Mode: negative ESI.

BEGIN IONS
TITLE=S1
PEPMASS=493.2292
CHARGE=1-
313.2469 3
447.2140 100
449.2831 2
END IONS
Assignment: Ion formula probably C22H37O12-. Another ion of the same compound would help confirm this. Some main peaks are unassigned, so the spectrum may be mixed. Retention time: 51.1 min. Collision energy 35.

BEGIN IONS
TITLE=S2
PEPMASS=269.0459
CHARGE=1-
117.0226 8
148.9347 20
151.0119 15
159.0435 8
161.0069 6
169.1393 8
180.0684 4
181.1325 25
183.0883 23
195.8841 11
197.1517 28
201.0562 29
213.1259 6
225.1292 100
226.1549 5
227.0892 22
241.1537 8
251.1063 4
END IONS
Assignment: Ion formula probably C15H9O5-. Retention time: 51.2 min. Collision energy 35.

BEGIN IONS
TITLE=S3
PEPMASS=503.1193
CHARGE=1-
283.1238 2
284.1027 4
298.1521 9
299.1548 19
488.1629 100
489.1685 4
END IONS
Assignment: Ion formula probably C24H23O12-. This scan alone may not settle the call. Some main peaks are unassigned, so the spectrum may be mixed. Retention time: 51.3 min. Collision energy 35.

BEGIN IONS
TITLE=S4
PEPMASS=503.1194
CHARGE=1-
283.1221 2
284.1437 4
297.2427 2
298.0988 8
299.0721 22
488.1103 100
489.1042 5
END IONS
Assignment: Candidate ion formulas, none certain: C16H29N2O12P2- 0.26. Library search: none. Retention time: 51.4 min. Collision energy 35.

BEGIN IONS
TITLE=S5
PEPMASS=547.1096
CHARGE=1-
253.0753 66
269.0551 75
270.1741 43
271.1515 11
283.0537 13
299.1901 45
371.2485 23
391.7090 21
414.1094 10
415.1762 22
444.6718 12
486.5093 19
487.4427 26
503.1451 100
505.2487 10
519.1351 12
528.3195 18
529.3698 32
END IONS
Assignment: Ion formula probably C25H23O14-. This scan alone may not settle the call. Some main peaks are unassigned, so the spectrum may be mixed. Retention time: 51.4 min. Collision energy 35.

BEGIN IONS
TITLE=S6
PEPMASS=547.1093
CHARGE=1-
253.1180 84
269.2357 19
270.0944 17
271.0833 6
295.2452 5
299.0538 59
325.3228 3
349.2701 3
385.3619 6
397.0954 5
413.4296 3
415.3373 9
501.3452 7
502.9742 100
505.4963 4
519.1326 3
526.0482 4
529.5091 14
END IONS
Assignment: Ion formula probably C25H23O14-. Some main peaks are unassigned, so the spectrum may be mixed. Retention time: 51.4 min. Collision energy 35.

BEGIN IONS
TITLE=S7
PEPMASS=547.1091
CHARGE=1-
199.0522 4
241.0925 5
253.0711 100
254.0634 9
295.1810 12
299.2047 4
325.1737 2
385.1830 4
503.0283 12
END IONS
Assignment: Ion formula probably C25H23O14-. This scan alone may not settle the call. Estimated probability 0.76. Retention time: 51.5 min. Collision energy 35.

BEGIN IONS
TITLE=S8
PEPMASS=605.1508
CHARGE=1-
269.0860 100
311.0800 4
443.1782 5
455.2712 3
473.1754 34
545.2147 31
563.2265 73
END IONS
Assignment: Ion formula probably C28H29O15-. This scan alone may not settle the call. Some main peaks are unassigned, so the spectrum may be mixed. Retention time: 51.5 min. Collision energy 35.

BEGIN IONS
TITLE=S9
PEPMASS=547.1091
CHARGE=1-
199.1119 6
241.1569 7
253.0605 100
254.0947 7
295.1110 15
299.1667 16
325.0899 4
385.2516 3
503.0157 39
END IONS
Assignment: Ion formula probably C25H23O14-. This scan alone may not settle the call. Some main peaks are unassigned, so the spectrum may be mixed. Retention time: 51.6 min. Collision energy 35.

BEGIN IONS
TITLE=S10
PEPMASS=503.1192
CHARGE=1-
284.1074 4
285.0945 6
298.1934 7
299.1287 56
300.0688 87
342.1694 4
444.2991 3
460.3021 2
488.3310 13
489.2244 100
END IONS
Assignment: Ion formula probably C24H23O12-. This scan alone may not settle the call. Retention time: 51.6 min. Collision energy 35.

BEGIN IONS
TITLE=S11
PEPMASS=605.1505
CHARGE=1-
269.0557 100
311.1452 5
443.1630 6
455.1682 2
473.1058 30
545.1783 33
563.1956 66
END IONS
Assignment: The ion is C28H29O15-. This scan alone may not settle the call. Some main peaks are unassigned, so the spectrum may be mixed. Retention time: 51.6 min. Collision energy 35.

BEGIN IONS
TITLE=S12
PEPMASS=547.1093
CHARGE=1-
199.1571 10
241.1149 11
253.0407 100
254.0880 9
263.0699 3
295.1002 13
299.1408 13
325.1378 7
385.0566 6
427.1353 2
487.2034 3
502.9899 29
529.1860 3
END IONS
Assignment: Ion formula probably C25H23O14-. This scan alone may not settle the call. Some main peaks are unassigned, so the spectrum may be mixed. Retention time: 51.6 min. Collision energy 35.

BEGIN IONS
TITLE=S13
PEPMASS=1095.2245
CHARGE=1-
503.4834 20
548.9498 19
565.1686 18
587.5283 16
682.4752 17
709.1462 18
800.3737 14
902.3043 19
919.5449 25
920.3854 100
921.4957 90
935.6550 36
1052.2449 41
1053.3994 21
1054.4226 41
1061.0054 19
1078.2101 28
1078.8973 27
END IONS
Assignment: Ion formula probably C50H47O28-. Some main peaks are unassigned, so the spectrum may be mixed. Retention time: 51.6 min. Collision energy 35.

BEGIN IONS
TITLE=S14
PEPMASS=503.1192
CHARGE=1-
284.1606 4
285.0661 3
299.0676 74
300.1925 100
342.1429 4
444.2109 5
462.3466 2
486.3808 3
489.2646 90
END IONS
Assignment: Ion formula probably C24H23O12-. This scan alone may not settle the call. Some main peaks are unassigned, so the spectrum may be mixed. Retention time: 51.6 min. Collision energy 35.

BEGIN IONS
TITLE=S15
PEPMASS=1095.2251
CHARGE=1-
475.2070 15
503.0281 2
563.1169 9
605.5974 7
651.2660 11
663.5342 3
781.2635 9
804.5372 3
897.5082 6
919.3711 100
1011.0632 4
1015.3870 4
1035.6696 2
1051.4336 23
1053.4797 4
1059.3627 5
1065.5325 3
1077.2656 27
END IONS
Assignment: Ion formula probably C50H47O28-. Some main peaks are unassigned, so the spectrum may be mixed. Retention time: 51.7 min. Collision energy 35.

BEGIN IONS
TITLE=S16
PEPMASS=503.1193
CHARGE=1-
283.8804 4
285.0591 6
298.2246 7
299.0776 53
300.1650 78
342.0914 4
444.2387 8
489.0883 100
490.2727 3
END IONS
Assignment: Ion formula probably C24H23O12-. This scan alone may not settle the call. Some main peaks are unassigned, so the spectrum may be mixed. Retention time: 51.7 min. Collision energy 35.

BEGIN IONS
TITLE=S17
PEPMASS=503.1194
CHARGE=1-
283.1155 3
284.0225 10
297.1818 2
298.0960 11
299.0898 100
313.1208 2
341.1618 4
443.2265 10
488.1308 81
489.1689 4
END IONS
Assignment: Ion formula probably C24H23O12-. This scan alone may not settle the call. Retention time: 51.7 min. Collision energy 35.

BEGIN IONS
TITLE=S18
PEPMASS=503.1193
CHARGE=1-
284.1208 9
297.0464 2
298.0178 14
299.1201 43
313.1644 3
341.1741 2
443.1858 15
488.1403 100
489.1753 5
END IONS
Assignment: Ion formula probably C24H23O12-. Possibly formed in the source. Some main peaks are unassigned, so the spectrum may be mixed. Retention time: 51.8 min. Collision energy 35.

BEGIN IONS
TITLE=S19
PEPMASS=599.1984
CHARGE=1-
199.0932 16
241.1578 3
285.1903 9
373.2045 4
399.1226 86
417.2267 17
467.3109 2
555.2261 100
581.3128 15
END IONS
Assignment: Ion formula probably C27H35O15-. This scan alone may not settle the call. Some main peaks are unassigned, so the spectrum may be mixed. Retention time: 51.9 min. Collision energy 35.

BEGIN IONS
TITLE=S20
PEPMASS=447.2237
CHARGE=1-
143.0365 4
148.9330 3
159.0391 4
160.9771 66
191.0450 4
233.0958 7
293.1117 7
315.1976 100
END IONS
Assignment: Ion formula probably C21H35O10-. Another ion of the same compound would help confirm this. Estimated probability 0.66. Retention time: 52.0 min. Collision energy 35.

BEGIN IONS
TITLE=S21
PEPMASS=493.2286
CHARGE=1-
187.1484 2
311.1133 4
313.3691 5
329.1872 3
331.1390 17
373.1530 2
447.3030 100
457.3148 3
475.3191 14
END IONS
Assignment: Ion formula probably C22H37O12-. This scan alone may not settle the call. Some main peaks are unassigned, so the spectrum may be mixed. Retention time: 52.0 min. Collision energy 35.

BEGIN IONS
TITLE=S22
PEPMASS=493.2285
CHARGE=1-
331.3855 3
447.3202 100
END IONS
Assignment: Ion formula probably C22H37O12-. This scan alone may not settle the call. Some main peaks are unassigned, so the spectrum may be mixed. Retention time: 52.1 min. Collision energy 35.

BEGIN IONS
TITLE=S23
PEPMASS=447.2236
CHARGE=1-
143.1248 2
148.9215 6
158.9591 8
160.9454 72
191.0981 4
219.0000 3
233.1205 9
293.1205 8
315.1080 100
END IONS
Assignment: Ion formula probably C21H35O10-. This scan alone may not settle the call. Estimated probability 0.69. Retention time: 52.1 min. Collision energy 35.
Candidates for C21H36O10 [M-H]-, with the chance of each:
  CC1(C)C2CCC1(C)C(OC1OC(COC3OCC(O)(CO)C3O)C(O)C(O)C1O)C2 (0.10)
  CC1(C)C2CCC(COC3OC(COC4OCC(O)(CO)C4O)C(O)C(O)C3O)C1C2 (0.05)
  Linalyl beta-vicianoside, C=CC(C)(CCC=C(C)C)OC1OC(COC2OCC(O)C(O)C2O)C(O)C(O)C1O (0.04)
  none of these (0.81)

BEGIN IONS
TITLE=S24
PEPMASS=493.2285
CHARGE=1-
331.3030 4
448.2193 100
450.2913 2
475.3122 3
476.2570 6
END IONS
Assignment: Ion formula probably C22H37O12-. This scan alone may not settle the call. Some main peaks are unassigned, so the spectrum may be mixed. Retention time: 52.1 min. Collision energy 35.

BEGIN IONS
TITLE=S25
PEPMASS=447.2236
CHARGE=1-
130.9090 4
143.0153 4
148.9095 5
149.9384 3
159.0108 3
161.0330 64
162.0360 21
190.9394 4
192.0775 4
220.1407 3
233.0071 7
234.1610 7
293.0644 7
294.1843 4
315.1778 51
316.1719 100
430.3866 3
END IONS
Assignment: Ion formula probably C21H35O10-. Another ion of the same compound would help confirm this. Some main peaks are unassigned, so the spectrum may be mixed. Retention time: 52.1 min. Collision energy 35.

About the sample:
Listed for the study as a whole: Petroselinum crispum, blank sample
Instrument: LTQ-FT (Thermo Fisher Scientific)
Sample metadata: organism: Petroselinum crispum; treatment: greenhouse grown; tissue: shoot; cultivar: Paramount
Project: LC-MS analysis of parsley
